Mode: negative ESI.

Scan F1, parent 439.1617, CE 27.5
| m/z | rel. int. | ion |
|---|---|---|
| 59.014 | 6 | C2H3O2- |
| 61.988 | 2 |  |
| 70.909 | 2 |  |
| 71.014 | 6 | C3H3O2- |
| 89.025 | 3 |  |
| 93.035 | 3 |  |
| 96.960 | 3 |  |
| 96.970 | 2 |  |
| 101.024 | 2 |  |
| 113.025 | 2 |  |
| 121.030 | 4 |  |
| 122.038 | 6 |  |
| 136.017 | 2 |  |
| 137.025 | 6 | C7H5O3- |
| 149.025 | 22 | C8H5O3- |
| 150.032 | 57 | C8H6O3-• |
| 151.037 | 2 |  |
| 162.032 | 2 |  |
| 164.049 | 5 |  |
| 165.020 | 33 | C8H5O4- |
| 165.056 | 58 | C9H9O3- |
| 166.060 | 3 |  |
| 176.048 | 2 |  |
| 177.057 | 2 |  |
| 180.043 | 27 | C9H8O4-• |
| 181.050 | 2 |  |
| 191.057 | 6 | C7H11O6- |
| 195.066 | 100 | C10H11O4- |
| 196.070 | 6 |  |
| 235.062 | 2 |  |
| 243.088 | 3 |  |
| 331.118 | 9 | C18H19O6- |
| 379.162 | 4 |  |
| 391.142 | 14 | C20H23O8- (CH4O2 lost) |
| 392.143 | 2 |  |
| 439.163 | 3 | C21H27O10- (precursor) |
Interpretation: Tentatively COc1cc(C(O)C(CO)Oc2c(OC)cc(C(O)C(O)CO)cc2OC)ccc1O (C21H28O10, [M-H]-).
Chance of each structure for C21H28O10 [M-H]-: 0.64 COc1cc(C(O)C(CO)Oc2c(OC)cc(C(O)C(O)CO)cc2OC)ccc1O | 0.36 none of these

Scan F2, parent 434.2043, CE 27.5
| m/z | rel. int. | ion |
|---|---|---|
| 59.014 | 35 | C2H3O2- |
| 71.014 | 10 | C3H3O2- |
| 71.025 | 3 | C2H3N2O- |
| 72.009 | 3 | C2H2NO2- |
| 73.030 | 3 | C3H5O2- |
| 73.041 | 12 | C2H5N2O- |
| 85.030 | 4 | C4H5O2- |
| 89.025 | 6 | C3H5O3- |
| 91.055 | 3 | C7H7- |
| 96.009 | 5 | C4H2NO2- |
| 98.025 | 4 | C4H4NO2- |
| 99.020 | 6 | C3H3N2O2- |
| 101.025 | 6 | C4H5O3- |
| 113.025 | 4 | C5H5O3- |
| 113.036 | 13 | C4H5N2O2- |
| 119.035 | 2 | C4H7O4- |
| 130.063 | 13 | C4H8N3O2- |
| 147.045 | 10 | C9H7O2- |
| 151.088 | 3 | C8H11N2O- |
| 152.072 | 2 | C8H10NO2- |
| 154.099 | 4 | C7H12N3O- |
| 155.083 | 2 | C7H11N2O2- |
| 164.072 | 18 | C9H10NO2- |
| 172.109 | 42 | C7H14N3O2- |
| 177.103 | 5 | C10H13N2O- |
| 182.094 | 2 | C8H12N3O2- |
| 203.083 | 3 | C11H11N2O2- |
| 221.093 | 5 | C11H13N2O3- |
| 244.128 | 3 | C5H18N5O6- |
| 276.173 | 3 | C15H22N3O2- |
| 286.158 | 6 |  |
| 331.177 | 2 | C17H23N4O3- |
| 400.151 | 9 |  |
| 417.178 | 23 | C20H25N4O6- (NH3 lost) |
| 418.181 | 3 |  |
| 434.206 | 100 | C20H28N5O6- (precursor) |
Interpretation: Best ion formula, uncertain: C20H28N5O6-.

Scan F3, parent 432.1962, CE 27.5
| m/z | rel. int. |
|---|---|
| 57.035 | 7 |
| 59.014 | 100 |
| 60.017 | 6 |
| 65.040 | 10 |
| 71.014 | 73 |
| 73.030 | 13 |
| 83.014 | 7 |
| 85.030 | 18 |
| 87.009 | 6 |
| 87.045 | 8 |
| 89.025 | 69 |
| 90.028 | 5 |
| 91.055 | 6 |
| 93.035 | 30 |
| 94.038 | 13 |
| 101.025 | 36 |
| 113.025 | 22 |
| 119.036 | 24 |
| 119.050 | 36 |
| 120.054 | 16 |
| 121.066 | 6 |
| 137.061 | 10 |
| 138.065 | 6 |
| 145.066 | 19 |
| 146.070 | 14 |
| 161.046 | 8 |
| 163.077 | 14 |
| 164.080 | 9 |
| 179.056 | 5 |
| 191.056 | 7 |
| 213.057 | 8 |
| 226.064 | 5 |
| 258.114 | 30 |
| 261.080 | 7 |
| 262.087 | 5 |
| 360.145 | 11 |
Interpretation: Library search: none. Ranked ion formulas (unconfirmed): C22H30N3O4S- 0.80. Top candidate: [M-H]- of C22H31N3O4S. If C22H30N3O4S-: assigned ions: 262.087 C9H16N3O4S-, 258.114 C15H16NO3-, 213.057 C13H9O3-, 163.077 C10H11O2-, 145.066 C10H9O-, 137.061 C8H9O2-, 121.066 C8H9O-, 119.050 C8H7O-, 119.036 C4H7O4-, 113.025 C5H5O3-, 101.025 C4H5O3-, 93.035 C6H5O-, 91.055 C7H7-, 89.025 C3H5O3-, 87.045 C4H7O2-, 87.009 C3H3O3-, 85.030 C4H5O2-, 83.014 C4H3O2-, 73.030 C3H5O2-, 71.014 C3H3O2-, 65.040 C5H5-, 59.014 C2H3O2-, 57.035 C3H5O-.

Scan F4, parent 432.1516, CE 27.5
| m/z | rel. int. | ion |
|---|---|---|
| 59.014 | 29 | C2H3O2- |
| 61.989 | 22 |  |
| 72.009 | 30 | C2H2NO2- |
| 75.009 | 18 | C2H3O3- |
| 114.002 | 24 |  |
| 147.045 | 40 | C9H7O2- |
| 164.072 | 100 | C9H10NO2- |
| 165.076 | 22 |  |
Interpretation: Best ion formula, uncertain: C18H26NO11-.

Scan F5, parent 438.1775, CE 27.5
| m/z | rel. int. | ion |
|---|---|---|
| 59.014 | 100 | C2H3O2- |
| 61.988 | 63 |  |
| 71.014 | 26 | C3H3O2- |
| 73.029 | 19 | C3H5O2- |
| 89.024 | 11 | C3H5O3- |
| 101.025 | 26 | C4H5O3- |
| 113.025 | 8 | C5H5O3- |
| 121.066 | 12 | C8H9O- |
| 217.124 | 7 | C14H17O2- |
| 397.193 | 7 |  |
| 417.210 | 7 |  |
Interpretation: Best ion formula, uncertain: C21H28NO9-.

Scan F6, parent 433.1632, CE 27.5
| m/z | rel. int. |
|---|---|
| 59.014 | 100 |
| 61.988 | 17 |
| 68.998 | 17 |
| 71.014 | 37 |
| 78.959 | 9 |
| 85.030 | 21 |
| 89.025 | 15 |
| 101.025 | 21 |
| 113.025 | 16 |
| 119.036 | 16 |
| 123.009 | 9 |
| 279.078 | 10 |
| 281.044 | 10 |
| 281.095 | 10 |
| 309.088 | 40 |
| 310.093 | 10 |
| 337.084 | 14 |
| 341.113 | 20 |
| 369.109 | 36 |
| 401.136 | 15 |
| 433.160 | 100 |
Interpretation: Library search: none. Formula: undetermined. Small ions: 119.036 C4H7O4-, 101.025 C4H5O3-, 89.025 C3H5O3-, 85.030 C4H5O2-, 71.014 C3H3O2-, 59.014 C2H3O2-. Often a marker: 89.025 (lactate); isomers are possible.

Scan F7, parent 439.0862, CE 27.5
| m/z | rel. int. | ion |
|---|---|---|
| 70.937 | 1 |  |
| 78.959 | 50 | O3P- |
| 96.970 | 100 | H2O4P- |
| 341.108 | 1 |  |
Interpretation: Best ion formula, uncertain: C12H24O15P-.

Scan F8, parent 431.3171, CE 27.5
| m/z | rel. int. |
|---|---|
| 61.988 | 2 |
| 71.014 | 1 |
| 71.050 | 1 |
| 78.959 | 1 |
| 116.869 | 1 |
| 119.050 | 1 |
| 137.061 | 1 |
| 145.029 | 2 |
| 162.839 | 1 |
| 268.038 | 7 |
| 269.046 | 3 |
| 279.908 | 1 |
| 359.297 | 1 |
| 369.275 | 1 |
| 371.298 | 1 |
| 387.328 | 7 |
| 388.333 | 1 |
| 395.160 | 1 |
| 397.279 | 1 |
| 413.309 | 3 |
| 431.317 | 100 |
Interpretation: The ion is C27H43O4-.

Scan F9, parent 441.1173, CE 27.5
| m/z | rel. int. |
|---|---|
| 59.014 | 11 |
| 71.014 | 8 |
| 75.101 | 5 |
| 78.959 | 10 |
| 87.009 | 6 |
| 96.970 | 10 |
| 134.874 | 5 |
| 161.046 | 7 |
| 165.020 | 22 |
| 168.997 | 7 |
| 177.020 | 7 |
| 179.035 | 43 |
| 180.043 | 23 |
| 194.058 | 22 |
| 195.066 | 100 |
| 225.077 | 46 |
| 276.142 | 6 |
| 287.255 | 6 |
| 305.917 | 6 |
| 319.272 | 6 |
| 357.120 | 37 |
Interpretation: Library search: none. Formula: undetermined. Small ions: 161.046 C6H9O5-, 87.009 C3H3O3-, 71.014 C3H3O2-, 59.014 C2H3O2-.

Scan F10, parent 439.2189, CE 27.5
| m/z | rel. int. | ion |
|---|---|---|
| 59.014 | 100 | C2H3O2- |
| 61.988 | 10 |  |
| 71.014 | 57 | C3H3O2- |
| 73.030 | 9 | C3H5O2- |
| 85.030 | 22 | C4H5O2- |
| 87.009 | 10 | C3H3O3- |
| 89.025 | 60 | C3H5O3- |
| 93.035 | 9 | C6H5O- |
| 95.014 | 7 | C5H3O2- |
| 96.960 | 8 |  |
| 101.024 | 35 | C4H5O3- |
| 113.025 | 23 | C5H5O3- |
| 117.035 | 8 | C8H5O- |
| 119.035 | 21 | C4H7O4- |
| 119.051 | 17 | C8H7O- |
| 122.038 | 9 |  |
| 133.066 | 63 | C9H9O- |
| 135.046 | 7 | C8H7O2- |
| 149.025 | 12 | C8H5O3- |
| 150.032 | 52 | C8H6O3-• |
| 159.045 | 7 | C10H7O2- |
| 161.046 | 13 | C6H9O5- |
| 163.040 | 16 | C9H7O3- |
| 165.020 | 28 | C8H5O4- |
| 165.056 | 67 | C9H9O3- |
| 175.040 | 7 | C10H7O3- |
| 179.056 | 17 | C6H11O6- |
| 180.043 | 25 | C9H8O4-• |
| 189.020 | 26 |  |
| 191.056 | 60 | C7H11O6- |
| 195.066 | 87 | C10H11O4- |
| 196.070 | 7 |  |
| 215.072 | 18 | C13H11O3- |
| 233.082 | 20 | C13H13O4- |
| 261.007 | 8 |  |
| 379.199 | 11 | C17H31O9- (C2H4O2 lost) |
Interpretation: Best ion formula, uncertain: C19H35O11-.

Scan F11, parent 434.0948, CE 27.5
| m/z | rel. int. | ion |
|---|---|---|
| 59.014 | 75 | C2H3O2- |
| 61.988 | 100 |  |
| 71.014 | 46 | C3H3O2- |
| 73.029 | 14 | C3H5O2- |
| 75.009 | 11 | C2H3O3- |
| 85.030 | 25 | C4H5O2- |
| 87.009 | 10 | C3H3O3- |
| 89.025 | 22 | C3H5O3- |
| 101.025 | 31 | C4H5O3- |
| 103.140 | 10 |  |
| 113.025 | 19 | C5H5O3- |
| 119.035 | 10 | C4H7O4- |
| 121.030 | 46 | C7H5O2- |
| 123.045 | 12 | C7H7O2- |
| 172.110 | 14 |  |
| 181.155 | 10 |  |
| 183.878 | 9 |  |
| 205.976 | 8 |  |
| 233.964 | 10 |  |
| 238.844 | 10 |  |
| 249.061 | 40 | C9H13O8- |
| 371.098 | 65 |  |
| 417.178 | 11 |  |
| 418.491 | 11 |  |
Interpretation: Best ion formula, uncertain: C16H20NO13-.

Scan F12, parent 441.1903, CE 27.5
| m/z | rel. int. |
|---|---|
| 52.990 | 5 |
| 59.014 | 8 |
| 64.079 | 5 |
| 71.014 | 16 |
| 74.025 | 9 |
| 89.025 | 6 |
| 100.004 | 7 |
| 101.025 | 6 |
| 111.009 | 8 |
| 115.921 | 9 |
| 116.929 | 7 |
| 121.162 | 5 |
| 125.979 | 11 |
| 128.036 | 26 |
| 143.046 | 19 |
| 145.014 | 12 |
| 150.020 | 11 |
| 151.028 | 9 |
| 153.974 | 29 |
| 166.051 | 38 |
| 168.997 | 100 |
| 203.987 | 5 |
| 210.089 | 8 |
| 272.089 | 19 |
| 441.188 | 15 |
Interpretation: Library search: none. Formula: undetermined. Small ions: 143.046 C5H7N2O3-, 128.036 C5H6NO3-, 111.009 C5H3O3-, 101.025 C4H5O3-, 100.004 C3H2NO3-, 89.025 C3H5O3-, 74.025 C2H4NO2-, 71.014 C3H3O2-, 59.014 C2H3O2-.

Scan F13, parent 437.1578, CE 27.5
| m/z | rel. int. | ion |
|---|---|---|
| 57.035 | 7 | C3H5O- |
| 59.014 | 100 | C2H3O2- |
| 71.014 | 39 | C3H3O2- |
| 72.993 | 3 |  |
| 73.029 | 12 | C3H5O2- |
| 75.009 | 4 |  |
| 83.014 | 3 |  |
| 85.030 | 12 | C4H5O2- |
| 87.009 | 9 | C3H3O3- |
| 89.024 | 27 | C3H5O3- |
| 95.014 | 4 |  |
| 99.009 | 8 | C4H3O3- |
| 101.025 | 26 | C4H5O3- |
| 113.025 | 21 | C5H5O3- |
| 119.035 | 17 | C4H7O4- |
| 119.050 | 3 |  |
| 123.082 | 4 |  |
| 135.030 | 8 | C4H7O5- |
| 143.035 | 4 |  |
| 151.077 | 7 | C9H11O2- |
| 161.046 | 18 | C6H9O5- |
| 163.077 | 4 |  |
| 179.056 | 11 | C6H11O6- |
| 203.108 | 19 | C13H15O2- |
| 221.118 | 50 | C13H17O3- |
| 222.123 | 4 |  |
| 275.055 | 4 |  |
| 319.141 | 33 | C14H23O8- |
| 337.157 | 4 |  |
| 383.173 | 6 | C19H27O8- (H3ClO lost) |
| 401.180 | 9 |  |
| 437.159 | 87 | C19H30ClO9- (precursor) |
Interpretation: Likely formula C19H30O9 ([M+Cl]-, ion C19H30ClO9-).

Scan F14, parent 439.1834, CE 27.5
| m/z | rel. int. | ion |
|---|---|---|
| 59.014 | 56 | C2H3O2- |
| 71.014 | 37 | C3H3O2- |
| 73.030 | 11 | C3H5O2- |
| 75.009 | 4 |  |
| 83.014 | 7 | C4H3O2- |
| 85.030 | 23 | C4H5O2- |
| 87.009 | 8 | C3H3O3- |
| 89.025 | 20 | C3H5O3- |
| 93.035 | 7 | C6H5O- |
| 99.009 | 5 | C4H3O3- |
| 101.025 | 30 | C4H5O3- |
| 113.025 | 13 | C5H5O3- |
| 127.040 | 4 | C6H7O3- |
| 131.035 | 7 | C5H7O4- |
| 135.030 | 6 | C4H7O5- |
| 149.046 | 9 | C5H9O5- |
| 150.032 | 6 |  |
| 159.045 | 5 | C10H7O2- |
| 161.025 | 13 | C9H5O3- |
| 161.046 | 8 | C6H9O5- |
| 163.040 | 11 | C9H7O3- |
| 165.056 | 7 | C9H9O3- |
| 175.040 | 7 | C10H7O3- |
| 180.043 | 5 |  |
| 189.020 | 33 |  |
| 191.056 | 100 | C7H11O6- |
| 192.060 | 7 |  |
| 195.067 | 10 | C10H11O4- |
| 221.045 | 8 | C11H9O5- |
| 235.119 | 4 | C10H19O6- |
| 247.025 | 7 |  |
| 247.118 | 4 |  |
| 265.035 | 4 |  |
| 379.160 | 14 |  |
| 397.171 | 15 | C16H29O11- (C2H2O lost) |
| 439.178 | 11 |  |
Interpretation: Likely formula C16H28O10 ([M+CH3COO]-, ion C18H31O12-).

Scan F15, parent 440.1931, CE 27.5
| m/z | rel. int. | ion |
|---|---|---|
| 59.014 | 100 | C2H3O2- |
| 61.988 | 25 |  |
| 65.040 | 18 | C5H5- |
| 71.014 | 58 | C3H3O2- |
| 73.974 | 16 |  |
| 89.024 | 46 | C3H5O3- |
| 101.025 | 33 | C4H5O3- |
| 113.024 | 21 | C5H5O3- |
| 118.860 | 16 |  |
| 131.013 | 18 |  |
| 140.089 | 16 |  |
| 161.046 | 21 | C6H9O5- |
| 235.134 | 27 | C14H19O3- |
| 304.356 | 16 |  |
| 389.034 | 16 |  |
| 403.990 | 16 |  |
Interpretation: Best ion formula, uncertain: C21H30NO9-.

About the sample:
Organism listed for the study: Platycodon grandiflorus
Mass spectrometer: Q Exactive
Dataset: Reference metabolome of Platycodon grandiflorus, several tissues, redundant spectra removed
